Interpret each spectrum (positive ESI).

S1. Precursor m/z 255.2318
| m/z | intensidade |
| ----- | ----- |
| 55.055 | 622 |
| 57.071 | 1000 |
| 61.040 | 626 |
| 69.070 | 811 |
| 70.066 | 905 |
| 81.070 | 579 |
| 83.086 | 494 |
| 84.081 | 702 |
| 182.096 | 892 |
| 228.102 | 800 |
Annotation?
Small ions: 83.086 C6H11+, 81.070 C6H9+, 69.070 C5H9+, 57.071 C4H9+, 55.055 C4H7+. Retention time: 0.8 min.

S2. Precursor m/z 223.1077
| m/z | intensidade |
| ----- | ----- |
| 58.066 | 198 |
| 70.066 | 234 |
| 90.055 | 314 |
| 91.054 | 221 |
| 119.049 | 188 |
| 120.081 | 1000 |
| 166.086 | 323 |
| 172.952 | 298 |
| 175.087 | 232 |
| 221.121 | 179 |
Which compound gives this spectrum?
Tentatively Glycyl-phenylalanine, NCC(=O)NC(Cc1ccccc1)C(=O)O or a related isomer (C11H14N2O3, [M+H]+). Retention time: 0.7 min.
Annotated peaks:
- 58.066 C3H8N+ (C8H7NO3 lost)
- 70.066 C4H8N+ (C7H7NO3 lost)
- 90.055 C3H8NO2+ (C8H7NO lost)
- 91.054 C7H7+ (C4H8N2O3 lost)
- 119.049 C8H7O+ (C3H8N2O2 lost)
- 120.081 C8H10N+ (C3H5NO3 lost)
- 166.086 C9H12NO2+ (C2H3NO lost)
- 175.087 C10H11N2O+ (CH4O2 lost)
Structure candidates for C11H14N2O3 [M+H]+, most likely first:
- Glycyl-phenylalanine, NCC(=O)NC(Cc1ccccc1)C(=O)O 43%
- something else 57%

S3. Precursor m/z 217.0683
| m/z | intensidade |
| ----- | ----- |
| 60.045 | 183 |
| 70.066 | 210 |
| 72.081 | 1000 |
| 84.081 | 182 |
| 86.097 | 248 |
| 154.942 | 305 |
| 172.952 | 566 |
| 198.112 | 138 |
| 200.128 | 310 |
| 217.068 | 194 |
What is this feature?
Small ions: 70.066 C4H8N+, 60.045 C2H6NO+. Often a marker: 70.066 (proline immonium); isomers are possible. Retention time: 0.7 min.

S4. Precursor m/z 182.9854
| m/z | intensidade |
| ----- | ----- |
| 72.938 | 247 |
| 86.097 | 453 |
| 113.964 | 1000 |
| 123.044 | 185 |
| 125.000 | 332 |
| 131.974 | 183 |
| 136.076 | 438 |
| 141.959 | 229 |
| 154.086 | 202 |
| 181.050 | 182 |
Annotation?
Probably not a sample metabolite as such: iron adduct ion, FeC5H7N2O2+. Retention time: 0.7 min.

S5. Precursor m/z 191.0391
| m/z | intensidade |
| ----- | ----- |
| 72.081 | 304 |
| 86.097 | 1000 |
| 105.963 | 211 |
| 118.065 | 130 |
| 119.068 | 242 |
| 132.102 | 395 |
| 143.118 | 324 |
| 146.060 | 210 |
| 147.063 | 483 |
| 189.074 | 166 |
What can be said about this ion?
Small ions: 118.065 C8H8N+. Retention time: 0.8 min.

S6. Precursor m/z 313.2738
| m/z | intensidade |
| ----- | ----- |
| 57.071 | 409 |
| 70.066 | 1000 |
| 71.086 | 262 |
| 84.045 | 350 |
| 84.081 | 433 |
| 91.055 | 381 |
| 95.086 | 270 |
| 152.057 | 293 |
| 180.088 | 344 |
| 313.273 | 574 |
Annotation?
Small ions: 95.086 C7H11+, 91.055 C7H7+, 84.081 C5H10N+, 84.045 C4H6NO+, 71.086 C5H11+, 70.066 C4H8N+, 57.071 C4H9+. Often a marker: 91.055 (benzyl or tropylium), 84.081 (lysine or pipecolate immonium), 84.045 (glutamate or glutamine fragment); isomers are possible. Retention time: 0.7 min.

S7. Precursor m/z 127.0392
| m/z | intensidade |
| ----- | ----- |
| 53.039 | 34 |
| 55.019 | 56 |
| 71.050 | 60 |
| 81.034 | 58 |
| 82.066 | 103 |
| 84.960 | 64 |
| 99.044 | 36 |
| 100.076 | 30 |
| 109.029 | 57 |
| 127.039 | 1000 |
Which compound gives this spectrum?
Neutral losses: H2O to 109.029, CO to 99.044, CH2O2 to 81.034, C2H2O3 to 53.039. Small ions: 109.029 C6H5O2+, 99.044 C5H7O2+, 81.034 C5H5O+, 71.050 C4H7O+, 55.019 C3H3O+, 53.039 C4H5+. Retention time: 0.7 min.

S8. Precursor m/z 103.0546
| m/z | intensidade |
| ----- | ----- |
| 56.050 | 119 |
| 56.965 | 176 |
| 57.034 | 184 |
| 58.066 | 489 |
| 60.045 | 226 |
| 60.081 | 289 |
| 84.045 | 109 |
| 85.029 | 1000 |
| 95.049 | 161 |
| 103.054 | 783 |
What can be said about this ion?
Ion formula probably C8H7+. The call may need more than this one scan. Some main peaks are unassigned, so the spectrum may be mixed. Retention time: 0.7 min.

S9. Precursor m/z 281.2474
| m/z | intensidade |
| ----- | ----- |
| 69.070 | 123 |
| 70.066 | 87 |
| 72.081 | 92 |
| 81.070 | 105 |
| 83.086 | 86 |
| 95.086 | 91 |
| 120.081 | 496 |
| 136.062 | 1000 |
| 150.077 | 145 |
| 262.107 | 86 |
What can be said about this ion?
Small ions: 95.086 C7H11+, 83.086 C6H11+, 81.070 C6H9+, 72.081 C4H10N+, 70.066 C4H8N+, 69.070 C5H9+. Retention time: 0.6 min.

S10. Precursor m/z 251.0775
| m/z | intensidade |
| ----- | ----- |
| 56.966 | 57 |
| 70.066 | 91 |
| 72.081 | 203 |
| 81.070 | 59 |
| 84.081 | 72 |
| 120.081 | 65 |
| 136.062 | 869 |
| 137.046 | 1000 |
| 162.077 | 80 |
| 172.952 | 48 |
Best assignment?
Composition C10H11N4O4+; not identified further. This ion alone may not settle the call. Retention time: 0.8 min.

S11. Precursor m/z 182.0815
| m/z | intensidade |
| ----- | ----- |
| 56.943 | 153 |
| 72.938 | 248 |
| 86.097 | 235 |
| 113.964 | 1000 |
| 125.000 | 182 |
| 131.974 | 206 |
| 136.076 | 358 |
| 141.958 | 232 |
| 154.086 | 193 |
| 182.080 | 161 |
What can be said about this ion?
Ion formula probably C9H12NO3+. Retention time: 0.8 min.

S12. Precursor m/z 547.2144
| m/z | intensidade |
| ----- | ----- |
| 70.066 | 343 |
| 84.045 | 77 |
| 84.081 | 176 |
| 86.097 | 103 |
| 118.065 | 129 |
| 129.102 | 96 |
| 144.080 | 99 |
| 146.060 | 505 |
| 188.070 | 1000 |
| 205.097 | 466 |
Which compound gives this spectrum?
Small ions: 144.080 C10H10N+, 118.065 C8H8N+, 86.097 C5H12N+, 84.081 C5H10N+, 84.045 C4H6NO+, 70.066 C4H8N+. Often a marker: 84.081 (lysine or pipecolate immonium), 70.066 (proline immonium); isomers are possible. Retention time: 0.8 min.

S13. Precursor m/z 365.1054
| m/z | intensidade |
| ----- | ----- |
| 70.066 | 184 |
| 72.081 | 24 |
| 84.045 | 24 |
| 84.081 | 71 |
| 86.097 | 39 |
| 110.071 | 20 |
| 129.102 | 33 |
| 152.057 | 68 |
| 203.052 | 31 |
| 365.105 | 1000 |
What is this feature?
Neutral losses: C6H10O5 to 203.052. Small ions: 110.071 C5H8N3+, 86.097 C5H12N+, 84.081 C5H10N+, 84.045 C4H6NO+, 72.081 C4H10N+, 70.066 C4H8N+. Often a marker: 86.097 (leucine or isoleucine immonium), 84.081 (lysine or pipecolate immonium), 70.066 (proline immonium); isomers are possible. Retention time: 0.8 min.

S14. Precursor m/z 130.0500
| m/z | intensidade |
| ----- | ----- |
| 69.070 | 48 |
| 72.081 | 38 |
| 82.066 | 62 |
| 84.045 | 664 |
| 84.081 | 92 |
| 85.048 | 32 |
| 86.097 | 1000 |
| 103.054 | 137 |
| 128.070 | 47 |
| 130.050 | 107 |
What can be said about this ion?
Composition C5H8NO3+; not identified further. May be an in-source fragment. Some main peaks are unassigned, so the spectrum may be mixed. Retention time: 0.7 min.

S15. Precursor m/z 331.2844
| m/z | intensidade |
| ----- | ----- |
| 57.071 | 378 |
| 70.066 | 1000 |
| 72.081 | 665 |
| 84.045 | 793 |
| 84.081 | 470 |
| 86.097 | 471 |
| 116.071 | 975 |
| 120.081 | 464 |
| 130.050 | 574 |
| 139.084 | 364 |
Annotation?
Small ions: 130.050 C5H8NO3+, 120.081 C8H10N+, 116.071 C5H10NO2+, 86.097 C5H12N+, 84.081 C5H10N+, 84.045 C4H6NO+, 72.081 C4H10N+, 70.066 C4H8N+, 57.071 C4H9+. Often a marker: 120.081 (phenylalanine immonium), 86.097 (leucine or isoleucine immonium), 84.081 (lysine or pipecolate immonium); isomers are possible. Retention time: 0.7 min.

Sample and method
Organism: Mus musculus
MS platform: Q Exactive Plus
Preparation in this study: Tissue homogenised in water, extracted with 50% methanol then 3:1 dichloromethane:methanol, pooled; Kinetex C8 UHPLC, Q Exactive Plus, positive mode data-dependent MS/MS.
Method: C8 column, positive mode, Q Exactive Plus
Material: liver
Time: 17 days after infection
Strain: C3H/HeJ
Health: healthy
Treatment: uninfected, no treatment
Dataset: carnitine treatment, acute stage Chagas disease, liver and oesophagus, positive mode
